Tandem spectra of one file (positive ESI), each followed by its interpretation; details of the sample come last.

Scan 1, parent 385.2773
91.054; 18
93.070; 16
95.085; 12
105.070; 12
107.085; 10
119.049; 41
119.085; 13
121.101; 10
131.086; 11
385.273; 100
By mass alone: 131.086 C10H11+, 121.101 C9H13+, 119.085 C9H11+, 107.085 C8H11+, 105.070 C8H9+, 95.085 C7H11+, 93.070 C7H9+, 91.054 C7H7+. Tentative formulas, best first: C22H41O3S+, score 0.28. RT 201 s.

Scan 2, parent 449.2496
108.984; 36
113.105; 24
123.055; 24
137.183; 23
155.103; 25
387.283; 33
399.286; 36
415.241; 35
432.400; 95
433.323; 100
By mass alone: 123.055 C6H7N2O+. RT 66 s.

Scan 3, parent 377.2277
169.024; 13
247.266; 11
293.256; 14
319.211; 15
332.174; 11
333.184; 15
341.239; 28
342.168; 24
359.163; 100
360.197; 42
By mass alone: 169.024 C6H5N2O4+. RT 84 s.

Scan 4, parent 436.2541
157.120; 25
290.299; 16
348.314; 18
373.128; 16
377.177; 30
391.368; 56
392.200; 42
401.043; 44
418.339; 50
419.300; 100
No annotation. RT 112 s.

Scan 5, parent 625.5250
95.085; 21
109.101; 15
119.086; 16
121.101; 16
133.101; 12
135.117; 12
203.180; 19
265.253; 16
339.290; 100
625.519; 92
By mass alone: 135.117 C10H15+, 133.101 C10H13+, 121.101 C9H13+, 119.086 C9H11+, 109.101 C8H13+, 95.085 C7H11+. RT 202 s.

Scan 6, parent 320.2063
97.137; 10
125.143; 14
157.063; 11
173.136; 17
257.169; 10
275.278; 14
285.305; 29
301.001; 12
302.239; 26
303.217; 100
Not annotated. RT 119 s.

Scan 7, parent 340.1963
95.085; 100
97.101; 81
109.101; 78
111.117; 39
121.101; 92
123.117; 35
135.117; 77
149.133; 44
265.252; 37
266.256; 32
By mass alone: 149.133 C11H17+, 135.117 C10H15+, 123.117 C9H15+, 121.101 C9H13+, 111.117 C8H15+, 109.101 C8H13+, 97.101 C7H13+, 95.085 C7H11+. Tentative formulas, best first: C14H30NO8+, score 0.22. RT 195 s.

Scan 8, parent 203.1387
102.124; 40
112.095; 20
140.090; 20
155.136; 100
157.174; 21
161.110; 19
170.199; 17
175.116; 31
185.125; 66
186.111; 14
Ion formula probably C9H19N2O3+. Some main peaks are unassigned, so the spectrum may be mixed. RT 216 s.

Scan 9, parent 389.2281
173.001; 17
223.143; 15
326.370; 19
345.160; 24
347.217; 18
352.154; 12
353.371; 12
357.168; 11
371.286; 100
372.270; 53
Precursor loses C2H2O to 347.217. RT 125 s.

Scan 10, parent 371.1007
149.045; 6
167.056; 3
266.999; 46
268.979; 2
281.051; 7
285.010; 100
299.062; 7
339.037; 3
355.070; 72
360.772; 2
Likely siloxane background ion. A better scan would help confirm this. Estimated probability 0.93. RT 1 s.

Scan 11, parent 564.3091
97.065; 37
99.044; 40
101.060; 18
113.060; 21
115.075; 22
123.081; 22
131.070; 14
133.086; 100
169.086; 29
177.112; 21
By mass alone: 133.086 C6H13O3+, 131.070 C6H11O3+. Tentative formulas, best first: C30H47NO7P+, score 0.34; C37H42NO4+, score 0.15. RT 189 s.

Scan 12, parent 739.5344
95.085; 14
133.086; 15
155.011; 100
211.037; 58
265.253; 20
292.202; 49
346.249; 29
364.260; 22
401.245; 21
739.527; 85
By mass alone: 133.086 C6H13O3+, 95.085 C7H11+. RT 204 s.

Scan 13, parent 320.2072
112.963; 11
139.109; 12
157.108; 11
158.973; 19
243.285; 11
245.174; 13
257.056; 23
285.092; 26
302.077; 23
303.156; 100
Precursor loses C2H5NO2 to 245.174. By mass alone: 157.108 C6H13N4O+. RT 57 s.

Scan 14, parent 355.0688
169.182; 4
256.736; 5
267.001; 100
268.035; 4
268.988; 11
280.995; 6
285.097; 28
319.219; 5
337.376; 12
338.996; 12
Likely siloxane background ion. A better scan would help confirm this. Estimated probability 0.93. RT 3 s.

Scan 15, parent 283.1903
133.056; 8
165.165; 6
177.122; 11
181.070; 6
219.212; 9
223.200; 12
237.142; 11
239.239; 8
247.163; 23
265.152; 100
Ion formula C16H27O4+; adduct and structure open. A better scan would help confirm this. Some main peaks are unassigned, so the spectrum may be mixed. RT 179 s.

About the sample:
Source: Homo sapiens
Mass spectrometer: LTQ Orbitrap Velos
This injection: time: 48 h; treatment: mock infection; material: primary human microvascular endothelial cells; method: lipidomics, positive mode, HSS T3 column, LTQ Orbitrap Velos; extract: MPLEx chloroform phase (lipids)
Project: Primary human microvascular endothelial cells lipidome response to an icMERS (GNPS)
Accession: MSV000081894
